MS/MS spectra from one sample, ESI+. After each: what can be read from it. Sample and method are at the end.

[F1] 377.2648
331.2039;14,307.1736;24,303.2285;100 "C18H32NaO2+",233.1330;3
Result: Ion formula probably C21H38NaO4+. A better scan would help confirm this. Observed at 901 s.

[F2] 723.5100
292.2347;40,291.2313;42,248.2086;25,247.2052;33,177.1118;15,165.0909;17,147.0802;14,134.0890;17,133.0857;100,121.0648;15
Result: Fragments with one fitting formula: 133.0857 C6H13O3+, 121.0648 C8H9O+. Formula: undetermined. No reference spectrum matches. Observed at 904 s.

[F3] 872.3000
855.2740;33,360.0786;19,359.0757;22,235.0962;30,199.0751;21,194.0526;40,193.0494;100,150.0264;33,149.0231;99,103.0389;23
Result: Neutral losses: NH3 to 855.2740. Fragments with one fitting formula: 103.0389 C4H7O3+. Formula: undetermined. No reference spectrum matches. Observed at 898 s.

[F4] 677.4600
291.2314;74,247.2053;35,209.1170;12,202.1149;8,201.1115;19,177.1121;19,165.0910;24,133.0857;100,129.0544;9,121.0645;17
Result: Candidate ion formulas, none certain: C39H65O9+, score 0.76. Top candidate: [M+H]+ of C39H64O9. If C39H65O9+: peaks explained: 291.2314 C19H31O2+, 247.2053 C17H27O+, 209.1170 C12H17O3+, 201.1115 C10H17O4+, 165.0910 C10H13O2+, 129.0544 C6H9O3+, 121.0645 C8H9O+. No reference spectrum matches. Observed at 864 s.

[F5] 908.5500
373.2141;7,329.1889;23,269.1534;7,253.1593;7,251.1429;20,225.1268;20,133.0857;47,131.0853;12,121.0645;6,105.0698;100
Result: Fragments with one fitting formula: 133.0857 C6H13O3+, 131.0853 C10H11+, 121.0645 C8H9O+, 105.0698 C8H9+. Formula: undetermined. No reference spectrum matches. Observed at 911 s.

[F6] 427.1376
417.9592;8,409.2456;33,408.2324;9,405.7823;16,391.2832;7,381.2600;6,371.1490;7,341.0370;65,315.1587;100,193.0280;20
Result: Ion formula probably C23H23O8+. A better scan would help confirm this. Observed at 873 s.

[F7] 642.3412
475.2476;7 "C30H35O5+",457.2370;3,325.1795;10 "C21H25O3+",191.1065;100 "C12H15O2+ (*C(C)(C)c1ccc(OCC2CO2)cc1)",173.0959;12 "C12H13O+",161.0959;8 "C11H13O+",159.0802;4,147.0803;6 "C10H11O+",135.0803;70 "C9H11O+",133.0647;9 "C9H9O+"
Result: Likely CC(C)(c1ccc(OCC(O)COc2ccc(C(C)(C)c3ccc(OCC4CO4)cc3)cc2)cc1)c1ccc(OCC2CO2)cc1 (C39H44O7, [M+NH4]+). Class: Benzene and substituted derivatives. Observed at 854 s.
Possible structures for C39H44O7 [M+NH4]+ (probability): CC(C)(c1ccc(OCC(O)COc2ccc(C(C)(C)c3ccc(OCC4CO4)cc3)cc2)cc1)c1ccc(OCC2CO2)cc1: 0.70; other: 0.30

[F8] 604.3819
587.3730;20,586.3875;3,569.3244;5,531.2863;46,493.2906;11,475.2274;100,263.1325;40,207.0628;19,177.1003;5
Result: Composition C34H54NO8+; not identified further. A better scan would help confirm this. Much of the strong signal is not assigned to this ion. Observed at 857 s.

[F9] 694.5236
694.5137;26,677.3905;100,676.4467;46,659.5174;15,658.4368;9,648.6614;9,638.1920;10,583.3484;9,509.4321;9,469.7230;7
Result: Ion formula probably C40H72NO8+. This ion alone may not settle the call. Much of the strong signal is not assigned to this ion. Observed at 890 s.

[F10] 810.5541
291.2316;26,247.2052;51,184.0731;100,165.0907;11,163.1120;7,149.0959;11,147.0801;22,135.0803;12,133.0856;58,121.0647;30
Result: Fragments with one fitting formula: 163.1120 C11H15O+, 149.0959 C10H13O+, 135.0803 C9H11O+, 133.0856 C6H13O3+, 121.0647 C8H9O+. Formula: undetermined. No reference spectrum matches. Observed at 895 s.

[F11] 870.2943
427.1376;37 "C23H23O8+",359.0755;68 "C18H15O8+",341.0649;56 "C18H13O7+",261.1118;16 "C15H17O4+",235.0962;39 "C13H15O4+",217.0855;17 "C13H13O3+",199.0751;24 "C13H11O2+",193.0493;100 "C10H9O4+",149.0231;87 "C8H5O3+",103.0389;16 "C4H7O3+"
Result: Ion formula probably C46H48NO16+. Observed at 876 s.

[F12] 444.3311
427.3056;8 "C24H43O6+",315.1800;100 "C16H27O6+ (*c1ccc(OCCOCCOCCOCCOCCO)cc1)",277.2160;33,233.1898;18 "C16H25O+ (*CCOc1ccc(C(C)(C)CC(C)(C)C)cc1)",210.1850;13 "C13H24NO+",209.1169;26 "C12H17O3+",177.1120;10,165.0909;55 "C10H13O2+",133.0858;65,121.0648;43 "C8H9O+"
Result: Likely CC(C)(C)CC(C)(C)c1ccc(OCCOCCOCCOCCOCCO)cc1 (C24H42O6, [M+NH4]+). Class: Benzene and substituted derivatives. Observed at 861 s.
Possible structures for C24H42O6 [M+NH4]+ (probability): CC(C)(C)CC(C)(C)c1ccc(OCCOCCOCCOCCOCCO)cc1: 0.70; CCCCCC(C)(C)c1ccc(OCCOCCOCCOCCOCCO)cc1: 0.04; other: 0.26

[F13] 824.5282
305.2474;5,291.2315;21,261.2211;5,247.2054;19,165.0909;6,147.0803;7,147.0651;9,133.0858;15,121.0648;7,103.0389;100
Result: Fragments with one fitting formula: 147.0651 C6H11O4+, 133.0858 C6H13O3+, 121.0648 C8H9O+, 103.0389 C4H7O3+. Formula: undetermined. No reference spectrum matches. Observed at 903 s.

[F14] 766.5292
291.2313;50 "C19H31O2+",247.2051;89 "C17H27O+",184.0730;28 "C9H12O4+•",177.1115;13 "C8H17O4+",165.0909;22 "C10H13O2+",149.0960;15 "C10H13O+",147.0801;32 "C10H11O+",135.0800;12 "C9H11O+",133.0856;100 "C6H13O3+",121.0646;44 "C8H9O+"
Result: Tentatively CCCCCCCCCc1ccc(OCCOCCOCCOCCOCCOCCOCCOCCOCCOCCOCCOCCO)cc1 or a related isomer (C39H72O13, [M+NH4]+). Class: Phenol ethers. Observed at 901 s.
Possible structures for C39H72O13 [M+NH4]+ (probability): CCCCCCCCCc1ccc(OCCOCCOCCOCCOCCOCCOCCOCCOCCOCCOCCOCCO)cc1: 0.31; CCC(C)CCC(CC)c1ccc(OCCOCCOCCOCCOCCOCCOCCOCCOCCOCCOCCOCCO)cc1: 0.04; CCCCCCC(C)(C)c1ccc(OCCOCCOCCOCCOCCOCCOCCOCCOCCOCCOCCOCCO)cc1: 0.03; other: 0.62

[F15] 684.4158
209.1169;11 "C12H17O3+",191.1063;2,177.1118;8 "C8H17O4+",165.0908;51 "C10H13O2+",149.0957;3,147.0802;11 "C10H11O+",133.0856;49 "C6H13O3+",131.0701;4,121.0646;100 "C8H9O+",93.0699;7 "C7H9+"
Result: [M+NH4]+ of C32H58O14; best candidate, uncertain: OCCOCCOCCOCCOCCOCCOCCOCCOCCOCCOCCOCCOCCOc1ccccc1. Observed at 858 s.
Possible structures for C32H58O14 [M+NH4]+ (probability): OCCOCCOCCOCCOCCOCCOCCOCCOCCOCCOCCOCCOCCOc1ccccc1: 0.58; other: 0.42

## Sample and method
Organism or sample type: Homo sapiens
Mass spectrometer: LTQ Orbitrap Velos
Preparation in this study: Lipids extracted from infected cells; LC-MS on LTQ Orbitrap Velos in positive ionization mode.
Sample: treatment: icSARS-CoV infection; material: cells; time: 48 h post-infection; dose: MOI 5; strain: 2B4; method: lipidomics, positive ionization, LTQ Orbitrap Velos
Title: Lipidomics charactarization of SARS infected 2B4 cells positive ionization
